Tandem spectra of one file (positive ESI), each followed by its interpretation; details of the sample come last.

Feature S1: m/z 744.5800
97.1012,78(C7H13+) 111.1170,58(C8H15+) 117.0913,133(C6H13O2+) 131.0707,57(C6H11O3+) 133.0863,1000(C6H13O3+) 177.1127,369(C8H17O4+) 221.1390,63(C10H21O5+) 313.3113,61(C20H41O2+)
Tentatively CCCCCCCCCCCCCCCCOCCOCCOCCOCCOCCOCCOCCOCCOCCOCCOCCO or a related isomer (C38H78O12, [M+NH4]+). Confidence 0.62. tR 582 s.
Possible structures for C38H78O12 [M+NH4]+ (probability): CCCCCCCCCCCCCCCCOCCOCCOCCOCCOCCOCCOCCOCCOCCOCCOCCO (0.62); none of these (0.38)

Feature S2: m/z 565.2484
159.0809,107(C11H11O+) 193.0417,62 213.1643,83(C16H21+) 215.1437,333(C15H19O+) 223.0525,708(C11H12O3P+) 241.0629,83(C11H14O4P+) 243.1745,77(C17H23O+) 271.2065,406(C19H27O+) 279.1150,640 297.1255,88 335.1778,188 377.0925,98(C15H23O7P2+ loss of C14H20) 397.0609,120(C17H19O7P2+ loss of C12H24) 453.1236,571(C21H27O7P2+ loss of C8H16) 509.1860,1000(C25H35O7P2+ loss of C4H8) 565.2488,355(C29H43O7P2+ (precursor))
Tentative composition C29H43O7P2+. Confidence 0.58. tR 721 s.

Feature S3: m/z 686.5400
97.1012,61(C7H13+) 111.1169,43(C8H15+) 117.0913,111(C6H13O2+) 131.0707,43(C6H11O3+) 133.0863,1000(C6H13O3+) 177.1126,359(C8H17O4+) 221.1389,60(C10H21O5+) 299.2951,69(C19H39O2+)
Tentatively CCCCCCCCCCCCCCCOCCOCCOCCOCCOCCOCCOCCOCCOCCOCCO or a related isomer (C35H72O11, [M+NH4]+). Class: Organooxygen compounds. Confidence 0.52. tR 541 s.
Possible structures for C35H72O11 [M+NH4]+ (probability): CCCCCCCCCCCCCCCOCCOCCOCCOCCOCCOCCOCCOCCOCCOCCO (0.52); none of these (0.48)

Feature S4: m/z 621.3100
117.0102,79 307.1108,7 321.0295,13 363.1730,26 377.0927,56(C15H23O7P2+) 433.1557,10(C19H31O7P2+ loss of C14H20) 453.1237,15(C21H27O7P2+ loss of C12H24) 479.1764,25(C24H33O6P2+ loss of C9H18O) 509.1864,100(C25H35O7P2+ loss of C8H16) 535.2385,64(C28H41O6P2+ loss of C5H10O) 565.2487,166(C29H43O7P2+ loss of C4H8) 591.3013,41(C32H49O6P2+ loss of CH2O) 621.3120,1000(C33H51O7P2+ (precursor))
C33H51O7P2+; most likely C33H50O7P2 as [M+H]+. No structure assigned. Class: Benzene and substituted derivatives. A better scan would help confirm this. Confidence 0.89. tR 768 s.
Possible structures for C33H50O7P2 [M+H]+ (probability): CC(C)(C)c1ccc(OP2OCC3(CO2)COP(=O)(Oc2ccc(C(C)(C)C)cc2C(C)(C)C)OC3)c(C(C)(C)C)c1 (0.29); CC(C)(C)c1ccc(OP2(=O)OCC3(CO2)COP(=O)(c2ccc(C(C)(C)C)cc2C(C)(C)C)OC3)c(C(C)(C)C)c1 (in silico) (0.03); none of these (0.68)

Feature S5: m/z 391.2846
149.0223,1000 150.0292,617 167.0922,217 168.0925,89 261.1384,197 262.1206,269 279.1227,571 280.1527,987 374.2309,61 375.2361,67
C24H39O4+; most likely C24H38O4 as [M+H]+. No structure assigned. Some main peaks are unassigned, so the spectrum may be mixed. tR 675 s.

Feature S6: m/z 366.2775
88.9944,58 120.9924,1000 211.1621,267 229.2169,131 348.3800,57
Ranked ion formulas (unconfirmed): C18H41NO4P+ (38% of fragment height). tR 813 s.

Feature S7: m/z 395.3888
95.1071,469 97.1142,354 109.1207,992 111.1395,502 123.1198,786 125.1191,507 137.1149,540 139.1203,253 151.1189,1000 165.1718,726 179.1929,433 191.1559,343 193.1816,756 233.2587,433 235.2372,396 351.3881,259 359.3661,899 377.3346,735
The ion is C26H51O2+. A better scan would help confirm this. Some main peaks are unassigned, so the spectrum may be mixed. tR 626 s.

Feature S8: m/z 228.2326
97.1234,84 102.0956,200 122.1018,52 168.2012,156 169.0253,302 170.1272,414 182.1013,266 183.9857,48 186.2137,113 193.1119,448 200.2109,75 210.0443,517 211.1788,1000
Tentative composition C14H30NO+. A better scan would help confirm this. tR 753 s.

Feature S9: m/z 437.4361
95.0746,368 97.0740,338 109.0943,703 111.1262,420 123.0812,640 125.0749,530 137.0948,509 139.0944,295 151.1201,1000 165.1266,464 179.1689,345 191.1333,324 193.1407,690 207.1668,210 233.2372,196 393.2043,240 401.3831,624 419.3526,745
The ion is C29H57O2+. A better scan would help confirm this. Some main peaks are unassigned, so the spectrum may be mixed. tR 765 s.

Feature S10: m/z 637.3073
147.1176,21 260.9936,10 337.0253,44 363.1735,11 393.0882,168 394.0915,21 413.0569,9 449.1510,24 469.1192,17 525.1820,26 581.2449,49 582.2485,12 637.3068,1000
Precursor loses C4H8 to 581.2449. Small ions: 147.1176 C11H15+. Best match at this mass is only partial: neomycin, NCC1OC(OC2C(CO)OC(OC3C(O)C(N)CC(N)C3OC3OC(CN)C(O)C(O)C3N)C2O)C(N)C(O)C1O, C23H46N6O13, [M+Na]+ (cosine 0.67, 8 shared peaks). tR 567 s.

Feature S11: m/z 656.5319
97.1011,75(C7H13+) 111.1170,53(C8H15+) 117.0913,103(C6H13O2+) 133.0863,1000 177.1125,270
Tentatively CCCCCCCCCCCCCCCCOCCOCCOCCOCCOCCOCCOCCOCCOCCO or a related isomer (C34H70O10, [M+NH4]+). Class: Organooxygen compounds. Confidence 0.63. tR 604 s.
Possible structures for C34H70O10 [M+NH4]+ (probability): CCCCCCCCCCCCCCCCOCCOCCOCCOCCOCCOCCOCCOCCOCCO (0.63); none of these (0.37)

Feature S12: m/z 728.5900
97.1012,81(C7H13+) 111.1170,56(C8H15+) 117.0912,106(C6H13O2+) 131.0706,47(C6H11O3+) 133.0863,1000 177.1125,339 221.1388,58 341.3419,43(C22H45O2+)
Tentatively CCCCCCCCCCCCCCCCCCOCCOCCOCCOCCOCCOCCOCCOCCOCCOCCO or a related isomer (C38H78O11, [M+NH4]+). Class: Organooxygen compounds. Confidence 0.62. tR 715 s.
Possible structures for C38H78O11 [M+NH4]+ (probability): CCCCCCCCCCCCCCCCCCOCCOCCOCCOCCOCCOCCOCCOCCOCCOCCO (0.62); none of these (0.38)

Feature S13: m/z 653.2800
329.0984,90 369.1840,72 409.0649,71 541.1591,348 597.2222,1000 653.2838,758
Ranked ion formulas (unconfirmed): C36H40F3N2O6+ (100% of fragment height). tR 577 s.

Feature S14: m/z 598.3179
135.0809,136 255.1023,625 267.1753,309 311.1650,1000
Ranked ion formulas (unconfirmed): C37H44NO6+ (96% of fragment height). tR 692 s.

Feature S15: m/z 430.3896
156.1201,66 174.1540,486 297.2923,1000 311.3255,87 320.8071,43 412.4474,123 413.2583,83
The ion is C25H52NO4+. A better scan would help confirm this. tR 745 s.

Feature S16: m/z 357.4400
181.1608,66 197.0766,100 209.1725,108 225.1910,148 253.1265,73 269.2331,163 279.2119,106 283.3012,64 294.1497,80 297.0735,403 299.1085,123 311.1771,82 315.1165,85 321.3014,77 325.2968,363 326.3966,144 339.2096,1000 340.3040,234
Precursor loses CH5N to 326.3966. tR 643 s.

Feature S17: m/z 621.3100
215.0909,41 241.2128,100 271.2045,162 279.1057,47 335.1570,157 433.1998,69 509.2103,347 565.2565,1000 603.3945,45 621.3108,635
The ion is C33H51O7P2+. A better scan would help confirm this. Some main peaks are unassigned, so the spectrum may be mixed. tR 740 s.

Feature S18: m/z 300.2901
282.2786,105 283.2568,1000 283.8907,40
C18H38NO2+; most likely C18H37NO2 as [M+H]+. No structure assigned. Some main peaks are unassigned, so the spectrum may be mixed. tR 531 s.

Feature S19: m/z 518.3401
133.0833,139 310.6748,45 389.1884,1000(C22H30O4P+ loss of C8H19N) 445.2517,722(C26H38O4P+ loss of C4H11N) 501.3146,369(C30H46O4P+ loss of NH3)
Tentative composition C30H49NO4P+. This ion alone may not settle the call. Confidence 0.65. tR 678 s.

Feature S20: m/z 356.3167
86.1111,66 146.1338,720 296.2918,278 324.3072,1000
Tentative composition C21H42NO3+. A better scan would help confirm this. Some main peaks are unassigned, so the spectrum may be mixed. tR 567 s.

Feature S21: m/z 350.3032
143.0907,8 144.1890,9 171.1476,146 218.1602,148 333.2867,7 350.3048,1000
Tentative composition C20H41NNaO2+. This ion alone may not settle the call. tR 646 s.

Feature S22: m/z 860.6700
97.1012,79(C7H13+) 111.1171,59(C8H15+) 117.0913,134(C6H13O2+) 131.0708,66(C6H11O3+) 133.0864,1000(C6H13O3+) 175.0971,45(C8H15O4+) 177.1126,327(C8H17O4+) 221.1392,52(C10H21O5+)
Tentatively CCCCCCCCCCCCCCCCCCOCCOCCOCCOCCOCCOCCOCCOCCOCCOCCOCCOCCOCCO or a related isomer (C44H90O14, [M+NH4]+). Confidence 0.54. tR 683 s.
Possible structures for C44H90O14 [M+NH4]+ (probability): CCCCCCCCCCCCCCCCCCOCCOCCOCCOCCOCCOCCOCCOCCOCCOCCOCCOCCOCCO (0.54); none of these (0.46)

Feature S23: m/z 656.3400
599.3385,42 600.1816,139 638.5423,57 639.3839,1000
Tentative composition C33H54NO8P2+. What was isolated is the M+2 isotope of that ion. tR 469 s.

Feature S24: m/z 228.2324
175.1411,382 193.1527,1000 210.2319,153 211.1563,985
Tentative composition C14H30NO+. A better scan would help confirm this. Some main peaks are unassigned, so the spectrum may be mixed. tR 617 s.

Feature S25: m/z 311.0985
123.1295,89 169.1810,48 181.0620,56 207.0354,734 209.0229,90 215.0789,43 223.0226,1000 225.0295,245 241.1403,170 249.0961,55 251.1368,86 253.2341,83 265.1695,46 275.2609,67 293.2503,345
Reads as siloxane background ion. A better scan would help confirm this. Confidence 0.93. tR 496 s.

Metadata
Sample origin: Homo sapiens
Acquired on: LTQ Velos ETD
Clinical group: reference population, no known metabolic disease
Method: LC-MS/MS lipidomics, positive mode
Material: cerebrospinal fluid
Project: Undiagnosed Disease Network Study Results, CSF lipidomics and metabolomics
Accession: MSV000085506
